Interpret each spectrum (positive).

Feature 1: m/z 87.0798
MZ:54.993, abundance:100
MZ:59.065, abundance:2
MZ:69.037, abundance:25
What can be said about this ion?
Ion formula probably C5H11O+. This scan alone may not settle the call. Much of the strong signal is not assigned to this ion. tR 13.6 min.

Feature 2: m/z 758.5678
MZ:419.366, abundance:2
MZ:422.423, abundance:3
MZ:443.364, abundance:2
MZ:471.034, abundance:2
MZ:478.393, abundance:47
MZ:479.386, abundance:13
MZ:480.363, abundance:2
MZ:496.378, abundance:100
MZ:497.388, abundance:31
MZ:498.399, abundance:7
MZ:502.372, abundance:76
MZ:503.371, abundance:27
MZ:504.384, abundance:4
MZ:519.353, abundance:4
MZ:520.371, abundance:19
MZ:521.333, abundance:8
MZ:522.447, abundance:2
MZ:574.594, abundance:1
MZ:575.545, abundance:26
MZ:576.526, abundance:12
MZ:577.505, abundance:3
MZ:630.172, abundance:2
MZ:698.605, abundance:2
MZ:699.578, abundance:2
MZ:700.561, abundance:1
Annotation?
A weak lead: PC 34:2, C42H80NO8P, [M+H]+. This scan alone may not settle the call. (p = 0.53). tR 13.6 min.
Assigned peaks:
  m/z 575.545 C38H71O3+
  m/z 504.384 C27H55NO5P+
  m/z 496.378 C25H55NO6P+
  m/z 479.386 C26H56O5P+

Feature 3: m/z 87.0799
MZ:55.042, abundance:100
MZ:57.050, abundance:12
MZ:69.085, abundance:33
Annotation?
Ion formula probably C5H11O+. This scan alone may not settle the call. Much of the strong signal is not assigned to this ion. tR 13.6 min.

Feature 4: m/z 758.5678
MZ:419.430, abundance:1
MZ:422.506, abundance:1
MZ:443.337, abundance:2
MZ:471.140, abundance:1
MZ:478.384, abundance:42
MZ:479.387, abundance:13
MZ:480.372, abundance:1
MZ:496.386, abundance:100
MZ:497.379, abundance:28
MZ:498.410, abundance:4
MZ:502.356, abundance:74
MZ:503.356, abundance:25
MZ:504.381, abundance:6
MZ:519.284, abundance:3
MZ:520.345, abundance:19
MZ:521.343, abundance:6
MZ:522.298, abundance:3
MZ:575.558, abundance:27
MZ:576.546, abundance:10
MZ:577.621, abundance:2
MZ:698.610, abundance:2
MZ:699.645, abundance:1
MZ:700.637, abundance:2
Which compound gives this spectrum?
Ion formula probably C42H81NO8P+. tR 13.6 min.

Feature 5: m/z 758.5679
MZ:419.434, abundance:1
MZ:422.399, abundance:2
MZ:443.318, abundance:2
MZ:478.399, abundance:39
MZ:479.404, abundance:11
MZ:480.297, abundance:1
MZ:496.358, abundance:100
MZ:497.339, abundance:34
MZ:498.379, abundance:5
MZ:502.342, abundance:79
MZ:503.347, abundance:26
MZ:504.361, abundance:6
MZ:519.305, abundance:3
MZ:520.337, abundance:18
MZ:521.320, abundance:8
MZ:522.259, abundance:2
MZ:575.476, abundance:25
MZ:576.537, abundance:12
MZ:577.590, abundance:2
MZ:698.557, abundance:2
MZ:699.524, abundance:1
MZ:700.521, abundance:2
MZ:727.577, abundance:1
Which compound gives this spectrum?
Ion formula probably C42H81NO8P+. This scan alone may not settle the call. (p = 0.69). tR 13.7 min.
Assigned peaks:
  m/z 576.537 C37H70NO3+
  m/z 521.320 C26H50O8P+
  m/z 520.337 C26H51NO7P+
  m/z 497.339 C28H50O5P+
  m/z 478.399 C26H57NO4P+

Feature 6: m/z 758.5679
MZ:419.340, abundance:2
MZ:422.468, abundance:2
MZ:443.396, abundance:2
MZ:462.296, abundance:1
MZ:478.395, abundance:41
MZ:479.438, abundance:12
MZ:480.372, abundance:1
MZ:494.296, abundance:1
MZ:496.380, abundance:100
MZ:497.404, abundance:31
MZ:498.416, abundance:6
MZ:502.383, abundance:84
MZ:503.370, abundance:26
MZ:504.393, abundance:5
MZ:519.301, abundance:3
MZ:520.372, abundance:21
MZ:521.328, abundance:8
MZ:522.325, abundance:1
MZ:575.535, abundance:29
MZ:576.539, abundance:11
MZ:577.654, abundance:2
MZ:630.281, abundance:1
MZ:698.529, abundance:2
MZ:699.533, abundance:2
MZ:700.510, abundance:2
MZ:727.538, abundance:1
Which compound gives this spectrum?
A weak lead: PC 34:2, C42H80NO8P, [M+H]+. This scan alone may not settle the call. (p = 0.56). tR 13.7 min.
Assigned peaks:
  m/z 521.328 C26H50O8P+
  m/z 520.372 C27H55NO6P+
  m/z 498.416 C29H56NO5+

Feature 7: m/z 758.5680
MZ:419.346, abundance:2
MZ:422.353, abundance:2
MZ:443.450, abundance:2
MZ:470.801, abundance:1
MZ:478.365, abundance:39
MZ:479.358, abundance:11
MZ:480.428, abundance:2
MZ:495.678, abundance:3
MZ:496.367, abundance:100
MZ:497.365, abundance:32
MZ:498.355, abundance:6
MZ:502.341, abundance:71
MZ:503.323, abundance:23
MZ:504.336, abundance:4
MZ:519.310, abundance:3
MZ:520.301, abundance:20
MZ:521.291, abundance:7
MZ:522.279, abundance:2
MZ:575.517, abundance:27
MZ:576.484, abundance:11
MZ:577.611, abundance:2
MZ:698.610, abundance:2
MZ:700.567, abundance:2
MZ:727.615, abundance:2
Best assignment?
Ion formula probably C42H81NO8P+. (p = 0.71). tR 13.7 min.
Assigned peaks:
  m/z 520.301 C25H47NO8P+
  m/z 498.355 C24H53NO7P+
  m/z 478.365 C25H53NO5P+

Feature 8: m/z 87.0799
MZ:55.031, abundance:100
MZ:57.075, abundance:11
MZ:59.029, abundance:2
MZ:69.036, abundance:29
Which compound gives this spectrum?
Ion formula C5H11O+; adduct and structure open. This scan alone may not settle the call. Much of the strong signal is not assigned to this ion. tR 13.7 min.

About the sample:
Sample origin: Homo sapiens
MS platform: LTQ Orbitrap Velos (Thermo Scientific)
Study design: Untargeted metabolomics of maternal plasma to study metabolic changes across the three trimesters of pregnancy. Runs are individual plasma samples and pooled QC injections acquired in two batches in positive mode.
Material: maternal plasma
Study: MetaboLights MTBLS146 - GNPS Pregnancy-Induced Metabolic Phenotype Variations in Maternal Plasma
